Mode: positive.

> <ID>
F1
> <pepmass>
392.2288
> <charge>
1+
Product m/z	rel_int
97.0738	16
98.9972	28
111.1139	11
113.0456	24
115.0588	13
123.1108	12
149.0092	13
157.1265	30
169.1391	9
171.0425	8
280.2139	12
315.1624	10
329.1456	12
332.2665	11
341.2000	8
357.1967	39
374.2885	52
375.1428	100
Ion formula probably C19H30N5O4+. This scan alone may not settle the call. Much of the strong signal is not assigned to this ion. Observed at 1.7 min.

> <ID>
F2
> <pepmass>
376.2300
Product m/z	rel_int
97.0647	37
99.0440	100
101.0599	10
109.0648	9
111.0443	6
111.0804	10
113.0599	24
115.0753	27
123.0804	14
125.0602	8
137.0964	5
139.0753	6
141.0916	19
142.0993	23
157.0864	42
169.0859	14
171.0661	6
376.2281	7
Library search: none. Candidate ion formulas, none certain: C16H35NNaO7+, score 0.81. The first would be C16H35NO7 as [M+Na]+. Under C16H35NNaO7+: fragments: 171.0661 C8H11O4+, 169.0859 C9H13O3+, 157.0864 C8H13O3+, 141.0916 C8H13O2+, 139.0753 C8H11O2+, 137.0964 C9H13O+, 125.0602 C7H9O2+, 123.0804 C8H11O+, 115.0753 C6H11O2+, 113.0599 C6H9O2+, 111.0804 C7H11O+, 111.0443 C6H7O2+, 109.0648 C7H9O+, 101.0599 C5H9O2+, 99.0440 C5H7O2+, 97.0647 C6H9O+. Observed at 1.7 min.

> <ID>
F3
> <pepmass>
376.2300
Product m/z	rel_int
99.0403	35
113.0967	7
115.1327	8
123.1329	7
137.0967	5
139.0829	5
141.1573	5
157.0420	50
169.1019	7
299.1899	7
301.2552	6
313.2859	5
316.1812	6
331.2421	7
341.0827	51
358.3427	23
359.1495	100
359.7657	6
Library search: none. No confident formula. Fragments with one fitting formula: 169.1019 C13H13+, 113.0967 C7H13O+. Observed at 1.7 min.

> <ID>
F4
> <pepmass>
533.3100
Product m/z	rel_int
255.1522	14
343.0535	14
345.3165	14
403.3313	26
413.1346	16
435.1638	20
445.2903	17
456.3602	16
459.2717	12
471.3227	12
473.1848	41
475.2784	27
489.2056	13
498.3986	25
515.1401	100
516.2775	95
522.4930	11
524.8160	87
Ion formula probably C28H46NaO8+. This scan alone may not settle the call. Much of the strong signal is not assigned to this ion. Observed at 1.7 min.

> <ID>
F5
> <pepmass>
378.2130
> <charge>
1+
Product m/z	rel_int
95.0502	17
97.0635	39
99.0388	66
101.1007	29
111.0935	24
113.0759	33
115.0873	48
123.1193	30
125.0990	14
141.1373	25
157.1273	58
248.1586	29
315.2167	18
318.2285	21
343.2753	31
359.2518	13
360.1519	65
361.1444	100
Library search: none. No confident formula. Fragments with one fitting formula: 115.0873 C5H11N2O+. Observed at 1.8 min.

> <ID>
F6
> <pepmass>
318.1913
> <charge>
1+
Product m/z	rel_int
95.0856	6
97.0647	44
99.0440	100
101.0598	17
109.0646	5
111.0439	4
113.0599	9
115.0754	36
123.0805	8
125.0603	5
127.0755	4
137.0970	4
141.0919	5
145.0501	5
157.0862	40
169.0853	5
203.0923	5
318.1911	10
Likely formula C15H24O6 ([M+NH4]+, ion C15H28NO6+). (p = 0.87). Observed at 1.8 min.
Peak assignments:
318.1911 C15H28NO6+ precursor
203.0923 C9H15O5+
169.0853 C9H13O3+
157.0862 C8H13O3+
145.0501 C6H9O4+
141.0919 C8H13O2+
137.0970 C9H13O+
127.0755 C7H11O2+
125.0603 C7H9O2+
123.0805 C8H11O+
115.0754 C6H11O2+
113.0599 C6H9O2+
111.0439 C6H7O2+
109.0646 C7H9O+
101.0598 C5H9O2+
99.0440 C5H7O2+
97.0647 C6H9O+
95.0856 C7H11+
Structure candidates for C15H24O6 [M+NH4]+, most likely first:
0.11 CC=COC1C(C2COC(C)(C)O2)OC2OC(C)(C)OC21
0.89 something else

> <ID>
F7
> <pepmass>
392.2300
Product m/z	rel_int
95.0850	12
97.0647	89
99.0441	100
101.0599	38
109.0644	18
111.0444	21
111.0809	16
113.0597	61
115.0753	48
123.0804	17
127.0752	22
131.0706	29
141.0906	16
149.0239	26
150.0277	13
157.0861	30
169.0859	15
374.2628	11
Ion formula probably C18H34NO8+. (p = 0.64). Observed at 1.8 min.
Peak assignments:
169.0859 C9H13O3+
157.0861 C8H13O3+
149.0239 C8H5O3+
141.0906 C8H13O2+
131.0706 C6H11O3+
127.0752 C7H11O2+
123.0804 C8H11O+
115.0753 C6H11O2+
113.0597 C6H9O2+
111.0809 C7H11O+
111.0444 C6H7O2+
109.0644 C7H9O+
101.0599 C5H9O2+
99.0441 C5H7O2+
97.0647 C6H9O+
95.0850 C7H11+

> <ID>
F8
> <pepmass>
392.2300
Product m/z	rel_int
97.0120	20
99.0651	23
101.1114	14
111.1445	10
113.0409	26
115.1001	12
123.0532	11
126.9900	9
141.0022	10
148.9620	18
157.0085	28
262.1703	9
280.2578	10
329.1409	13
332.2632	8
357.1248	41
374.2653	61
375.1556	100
Ion formula probably C19H30N5O4+. This scan alone may not settle the call. Much of the strong signal is not assigned to this ion. Observed at 1.8 min.

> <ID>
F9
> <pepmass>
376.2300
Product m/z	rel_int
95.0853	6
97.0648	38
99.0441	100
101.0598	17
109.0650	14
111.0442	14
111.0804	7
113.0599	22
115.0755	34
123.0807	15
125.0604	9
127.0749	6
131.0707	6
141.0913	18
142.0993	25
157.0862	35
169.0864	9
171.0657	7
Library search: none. Candidate ion formulas, none certain: C16H35NNaO7+, score 0.77. The first would be C16H35NO7 as [M+Na]+. Under C16H35NNaO7+: main product ions: 171.0657 C8H11O4+, 169.0864 C9H13O3+, 157.0862 C8H13O3+, 141.0913 C8H13O2+, 131.0707 C6H11O3+, 127.0749 C7H11O2+, 125.0604 C7H9O2+, 123.0807 C8H11O+, 115.0755 C6H11O2+, 113.0599 C6H9O2+, 111.0804 C7H11O+, 111.0442 C6H7O2+, 109.0650 C7H9O+, 101.0598 C5H9O2+, 99.0441 C5H7O2+, 97.0648 C6H9O+, 95.0853 C7H11+. Observed at 1.9 min.

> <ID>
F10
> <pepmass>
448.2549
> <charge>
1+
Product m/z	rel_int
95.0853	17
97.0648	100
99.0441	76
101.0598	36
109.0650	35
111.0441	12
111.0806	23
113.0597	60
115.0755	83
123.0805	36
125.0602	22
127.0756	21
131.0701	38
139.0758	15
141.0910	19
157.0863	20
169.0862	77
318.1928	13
Ion formula probably C21H38NO9+. (p = 0.59). Observed at 1.9 min.
Peak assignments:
169.0862 C9H13O3+
157.0863 C8H13O3+
141.0910 C8H13O2+
139.0758 C8H11O2+
131.0701 C6H11O3+
127.0756 C7H11O2+
125.0602 C7H9O2+
123.0805 C8H11O+
115.0755 C6H11O2+
113.0597 C6H9O2+
111.0806 C7H11O+
111.0441 C6H7O2+
109.0650 C7H9O+
101.0598 C5H9O2+
99.0441 C5H7O2+
97.0648 C6H9O+
95.0853 C7H11+

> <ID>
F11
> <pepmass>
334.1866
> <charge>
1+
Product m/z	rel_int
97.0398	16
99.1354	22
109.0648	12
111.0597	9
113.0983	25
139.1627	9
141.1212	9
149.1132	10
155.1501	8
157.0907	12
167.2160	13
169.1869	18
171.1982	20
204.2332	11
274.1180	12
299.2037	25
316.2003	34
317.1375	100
Ion formula C15H28NO7+; adduct and structure open. This scan alone may not settle the call. Much of the strong signal is not assigned to this ion. Observed at 2.0 min.

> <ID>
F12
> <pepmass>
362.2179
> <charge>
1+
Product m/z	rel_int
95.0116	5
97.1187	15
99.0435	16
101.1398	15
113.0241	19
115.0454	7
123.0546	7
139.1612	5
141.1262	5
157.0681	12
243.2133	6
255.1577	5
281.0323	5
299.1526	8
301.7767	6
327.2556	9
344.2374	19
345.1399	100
Ion formula C17H32NO7+; adduct and structure open. This scan alone may not settle the call. Much of the strong signal is not assigned to this ion. Observed at 2.0 min.

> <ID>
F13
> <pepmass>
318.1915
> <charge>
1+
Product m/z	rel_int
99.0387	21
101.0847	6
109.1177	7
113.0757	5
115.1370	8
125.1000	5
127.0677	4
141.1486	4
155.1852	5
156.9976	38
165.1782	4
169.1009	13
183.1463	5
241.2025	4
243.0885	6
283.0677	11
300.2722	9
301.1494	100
Ion formula C15H28NO6+; adduct and structure open. This scan alone may not settle the call. Observed at 2.0 min.

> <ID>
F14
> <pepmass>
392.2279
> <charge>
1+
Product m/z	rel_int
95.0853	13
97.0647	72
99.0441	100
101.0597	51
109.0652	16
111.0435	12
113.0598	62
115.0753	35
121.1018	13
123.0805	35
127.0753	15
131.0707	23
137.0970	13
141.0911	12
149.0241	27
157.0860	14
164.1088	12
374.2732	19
Ion formula probably C18H34NO8+. (p = 0.64). Observed at 2.0 min.
Peak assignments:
157.0860 C8H13O3+
149.0241 C8H5O3+
141.0911 C8H13O2+
137.0970 C9H13O+
131.0707 C6H11O3+
127.0753 C7H11O2+
123.0805 C8H11O+
121.1018 C9H13+
115.0753 C6H11O2+
113.0598 C6H9O2+
111.0435 C6H7O2+
109.0652 C7H9O+
101.0597 C5H9O2+
99.0441 C5H7O2+
97.0647 C6H9O+
95.0853 C7H11+

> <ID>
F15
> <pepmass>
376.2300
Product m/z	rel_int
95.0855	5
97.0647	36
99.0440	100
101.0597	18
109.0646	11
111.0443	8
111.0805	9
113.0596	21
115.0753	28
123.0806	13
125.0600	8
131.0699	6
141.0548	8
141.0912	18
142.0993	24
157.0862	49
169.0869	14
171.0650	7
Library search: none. Candidate ion formulas, none certain: C16H35NNaO7+, score 0.78. The first would be C16H35NO7 as [M+Na]+. Under C16H35NNaO7+: peaks explained: 171.0650 C8H11O4+, 169.0869 C9H13O3+, 157.0862 C8H13O3+, 141.0912 C8H13O2+, 141.0548 C7H9O3+, 131.0699 C6H11O3+, 125.0600 C7H9O2+, 123.0806 C8H11O+, 115.0753 C6H11O2+, 113.0596 C6H9O2+, 111.0805 C7H11O+, 111.0443 C6H7O2+, 109.0646 C7H9O+, 101.0597 C5H9O2+, 99.0440 C5H7O2+, 97.0647 C6H9O+, 95.0855 C7H11+. Observed at 2.2 min.

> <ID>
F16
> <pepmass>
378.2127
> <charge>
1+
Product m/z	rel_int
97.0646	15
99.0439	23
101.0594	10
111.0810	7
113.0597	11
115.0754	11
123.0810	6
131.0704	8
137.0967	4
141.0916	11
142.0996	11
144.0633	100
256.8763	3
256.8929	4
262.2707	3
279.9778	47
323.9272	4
Ion formula probably C17H32NO8+. The call may need more than this one scan. Observed at 2.2 min.

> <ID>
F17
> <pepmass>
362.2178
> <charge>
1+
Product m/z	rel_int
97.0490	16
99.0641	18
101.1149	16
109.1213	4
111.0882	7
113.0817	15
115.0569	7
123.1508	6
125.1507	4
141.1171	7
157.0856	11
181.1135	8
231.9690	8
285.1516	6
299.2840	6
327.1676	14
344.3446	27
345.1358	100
Ion formula C17H32NO7+; adduct and structure open. This scan alone may not settle the call. Much of the strong signal is not assigned to this ion. Observed at 2.2 min.

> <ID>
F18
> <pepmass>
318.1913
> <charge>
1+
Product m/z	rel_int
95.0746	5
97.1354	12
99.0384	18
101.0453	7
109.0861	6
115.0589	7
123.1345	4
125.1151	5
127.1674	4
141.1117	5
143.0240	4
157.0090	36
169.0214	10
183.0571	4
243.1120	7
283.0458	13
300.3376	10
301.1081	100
Ion formula C15H28NO6+; adduct and structure open. This scan alone may not settle the call. Much of the strong signal is not assigned to this ion. Observed at 2.2 min.

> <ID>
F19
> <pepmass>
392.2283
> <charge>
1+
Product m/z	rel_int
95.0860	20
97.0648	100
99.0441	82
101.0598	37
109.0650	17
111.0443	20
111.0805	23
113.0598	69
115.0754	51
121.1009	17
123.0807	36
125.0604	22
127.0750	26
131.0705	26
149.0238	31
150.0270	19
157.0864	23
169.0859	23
Ion formula probably C18H34NO8+. (p = 0.64). Observed at 2.3 min.
Peak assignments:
169.0859 C9H13O3+
157.0864 C8H13O3+
149.0238 C8H5O3+
131.0705 C6H11O3+
127.0750 C7H11O2+
125.0604 C7H9O2+
123.0807 C8H11O+
121.1009 C9H13+
115.0754 C6H11O2+
113.0598 C6H9O2+
111.0805 C7H11O+
111.0443 C6H7O2+
109.0650 C7H9O+
101.0598 C5H9O2+
99.0441 C5H7O2+
97.0648 C6H9O+
95.0860 C7H11+

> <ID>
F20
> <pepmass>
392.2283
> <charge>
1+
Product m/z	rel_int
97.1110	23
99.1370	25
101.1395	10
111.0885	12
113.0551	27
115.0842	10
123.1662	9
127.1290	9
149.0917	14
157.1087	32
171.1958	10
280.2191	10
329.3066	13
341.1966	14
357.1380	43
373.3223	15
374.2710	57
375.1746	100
Ion formula probably C18H34NO8+. This scan alone may not settle the call. Much of the strong signal is not assigned to this ion. Observed at 2.3 min.

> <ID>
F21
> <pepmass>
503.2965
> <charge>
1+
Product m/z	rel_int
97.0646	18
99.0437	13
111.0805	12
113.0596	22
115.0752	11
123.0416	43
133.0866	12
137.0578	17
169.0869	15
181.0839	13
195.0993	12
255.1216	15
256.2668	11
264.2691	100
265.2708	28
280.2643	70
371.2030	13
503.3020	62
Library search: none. No confident formula. Fragments with one fitting formula: 133.0866 C6H13O3+, 115.0752 C6H11O2+, 113.0596 C6H9O2+, 111.0805 C7H11O+, 97.0646 C6H9O+. Observed at 2.3 min.

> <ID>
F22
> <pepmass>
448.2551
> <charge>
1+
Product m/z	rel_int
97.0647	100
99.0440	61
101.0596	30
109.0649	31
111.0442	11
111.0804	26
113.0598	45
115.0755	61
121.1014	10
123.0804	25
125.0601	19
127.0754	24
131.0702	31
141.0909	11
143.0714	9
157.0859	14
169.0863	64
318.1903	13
Ion formula probably C21H38NO9+. (p = 0.59). Observed at 2.3 min.
Peak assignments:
318.1903 C15H28NO6+
169.0863 C9H13O3+
157.0859 C8H13O3+
143.0714 C7H11O3+
141.0909 C8H13O2+
131.0702 C6H11O3+
127.0754 C7H11O2+
125.0601 C7H9O2+
123.0804 C8H11O+
121.1014 C9H13+
115.0755 C6H11O2+
113.0598 C6H9O2+
111.0804 C7H11O+
111.0442 C6H7O2+
109.0649 C7H9O+
101.0596 C5H9O2+
99.0440 C5H7O2+
97.0647 C6H9O+

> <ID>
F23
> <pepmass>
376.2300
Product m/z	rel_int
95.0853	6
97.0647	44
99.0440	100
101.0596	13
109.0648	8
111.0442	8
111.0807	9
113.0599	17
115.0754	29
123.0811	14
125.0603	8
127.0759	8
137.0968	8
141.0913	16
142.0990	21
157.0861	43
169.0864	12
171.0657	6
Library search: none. Candidate ion formulas, none certain: C16H35NNaO7+, score 0.78. The first would be C16H35NO7 as [M+Na]+. Under C16H35NNaO7+: main product ions: 171.0657 C8H11O4+, 169.0864 C9H13O3+, 157.0861 C8H13O3+, 141.0913 C8H13O2+, 137.0968 C9H13O+, 127.0759 C7H11O2+, 125.0603 C7H9O2+, 123.0811 C8H11O+, 115.0754 C6H11O2+, 113.0599 C6H9O2+, 111.0807 C7H11O+, 111.0442 C6H7O2+, 109.0648 C7H9O+, 101.0596 C5H9O2+, 99.0440 C5H7O2+, 97.0647 C6H9O+, 95.0853 C7H11+. Observed at 2.3 min.

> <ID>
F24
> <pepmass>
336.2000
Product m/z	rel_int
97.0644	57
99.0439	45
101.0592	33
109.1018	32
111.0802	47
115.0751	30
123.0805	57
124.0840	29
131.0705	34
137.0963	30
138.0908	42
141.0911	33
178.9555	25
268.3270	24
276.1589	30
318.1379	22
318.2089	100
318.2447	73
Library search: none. No confident formula. Fragments with one fitting formula: 141.0911 C8H13O2+, 137.0963 C9H13O+, 131.0705 C6H11O3+, 123.0805 C8H11O+, 115.0751 C6H11O2+, 111.0802 C7H11O+, 109.1018 C8H13+, 99.0439 C5H7O2+. Observed at 2.4 min.

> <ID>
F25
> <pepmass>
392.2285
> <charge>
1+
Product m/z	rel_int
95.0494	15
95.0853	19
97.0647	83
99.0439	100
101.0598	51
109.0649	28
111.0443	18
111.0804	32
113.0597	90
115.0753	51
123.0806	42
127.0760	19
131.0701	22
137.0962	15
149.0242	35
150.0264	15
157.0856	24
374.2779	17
Ion formula probably C18H34NO8+. (p = 0.64). Observed at 2.4 min.
Peak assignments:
157.0856 C8H13O3+
149.0242 C8H5O3+
137.0962 C9H13O+
131.0701 C6H11O3+
127.0760 C7H11O2+
123.0806 C8H11O+
115.0753 C6H11O2+
113.0597 C6H9O2+
111.0804 C7H11O+
111.0443 C6H7O2+
109.0649 C7H9O+
101.0598 C5H9O2+
99.0439 C5H7O2+
97.0647 C6H9O+
95.0853 C7H11+
95.0494 C6H7O+

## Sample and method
Instrument: LTQ Velos ETD
Run type: blank
Method: LC-MS/MS lipidomics, positive mode
Title: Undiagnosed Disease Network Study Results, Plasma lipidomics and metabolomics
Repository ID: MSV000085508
